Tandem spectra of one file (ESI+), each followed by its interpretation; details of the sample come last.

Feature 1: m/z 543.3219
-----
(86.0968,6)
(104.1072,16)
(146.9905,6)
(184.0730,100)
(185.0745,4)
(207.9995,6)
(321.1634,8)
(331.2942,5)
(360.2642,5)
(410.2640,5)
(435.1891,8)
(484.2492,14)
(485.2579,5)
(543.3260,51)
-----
Precursor loses C3H9N to 484.2492. By mass alone: 104.1072 C5H14NO+, 86.0968 C5H12N+. Often a marker: 104.1072 (choline); isomers are possible.

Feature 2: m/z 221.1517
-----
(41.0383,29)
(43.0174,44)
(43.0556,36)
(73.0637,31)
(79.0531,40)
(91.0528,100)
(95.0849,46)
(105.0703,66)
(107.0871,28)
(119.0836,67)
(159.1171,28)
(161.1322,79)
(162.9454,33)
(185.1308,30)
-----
Ion formula probably C12H22NaO2+. (p = 0.66).
Peak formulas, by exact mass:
- 161.1322 C12H17+
- 105.0703 C8H9+
- 95.0849 C7H11+
- 79.0531 C6H7+
- 73.0637 C4H9O+
- 43.0174 C2H3O+
- 41.0383 C3H5+

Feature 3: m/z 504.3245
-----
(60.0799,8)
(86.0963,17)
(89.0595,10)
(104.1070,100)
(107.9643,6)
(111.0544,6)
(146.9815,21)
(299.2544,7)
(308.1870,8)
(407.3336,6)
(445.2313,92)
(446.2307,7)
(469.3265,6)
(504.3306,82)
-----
By mass alone: 104.1070 C5H14NO+, 89.0595 C4H9O2+, 86.0963 C5H12N+, 60.0799 C3H10N+. Often a marker: 104.1070 (choline), 86.0963 (leucine or isoleucine immonium); isomers are possible.

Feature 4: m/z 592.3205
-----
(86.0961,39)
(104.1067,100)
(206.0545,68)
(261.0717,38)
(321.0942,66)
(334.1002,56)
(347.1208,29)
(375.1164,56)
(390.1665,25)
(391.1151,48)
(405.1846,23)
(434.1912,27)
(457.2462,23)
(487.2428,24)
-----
By mass alone: 104.1067 C5H14NO+, 86.0961 C5H12N+. Often a marker: 104.1067 (choline), 86.0961 (leucine or isoleucine immonium); isomers are possible.

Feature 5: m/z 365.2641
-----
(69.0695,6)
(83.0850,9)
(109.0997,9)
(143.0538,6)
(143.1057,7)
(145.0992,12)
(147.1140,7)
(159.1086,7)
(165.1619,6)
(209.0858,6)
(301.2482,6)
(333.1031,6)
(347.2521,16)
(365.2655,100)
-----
Precursor loses H2O to 347.2521, CH2O2 + H2O to 301.2482. By mass alone: 83.0850 C6H11+, 69.0695 C5H9+.

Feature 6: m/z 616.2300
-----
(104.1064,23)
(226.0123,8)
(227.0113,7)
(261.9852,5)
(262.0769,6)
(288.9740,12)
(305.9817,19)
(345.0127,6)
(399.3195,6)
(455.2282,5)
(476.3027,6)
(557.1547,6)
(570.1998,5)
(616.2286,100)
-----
Precursor loses C3H9N to 557.1547. By mass alone: 104.1064 C5H14NO+. Often a marker: 104.1064 (choline); isomers are possible.

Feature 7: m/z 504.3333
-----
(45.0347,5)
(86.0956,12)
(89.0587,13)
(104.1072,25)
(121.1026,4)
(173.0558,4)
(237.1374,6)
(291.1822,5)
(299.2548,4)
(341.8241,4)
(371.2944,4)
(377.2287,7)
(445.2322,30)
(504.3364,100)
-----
By mass alone: 104.1072 C5H14NO+, 89.0587 C4H9O2+, 86.0956 C5H12N+. Often a marker: 104.1072 (choline), 89.0587 (polyethylene glycol unit), 86.0956 (leucine or isoleucine immonium); isomers are possible.

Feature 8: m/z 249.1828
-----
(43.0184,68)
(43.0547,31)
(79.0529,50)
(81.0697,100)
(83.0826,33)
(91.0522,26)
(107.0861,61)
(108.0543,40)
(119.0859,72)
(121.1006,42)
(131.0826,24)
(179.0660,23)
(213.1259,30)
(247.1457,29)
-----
By mass alone: 121.1006 C9H13+, 81.0697 C6H9+, 43.0547 C3H7+, 43.0184 C2H3O+.

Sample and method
Source: Homo sapiens
MS platform: 6545 Q-TOF LC/MS
Title: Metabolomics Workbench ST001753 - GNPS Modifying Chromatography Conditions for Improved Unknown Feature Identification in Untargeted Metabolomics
Tags: GNPS
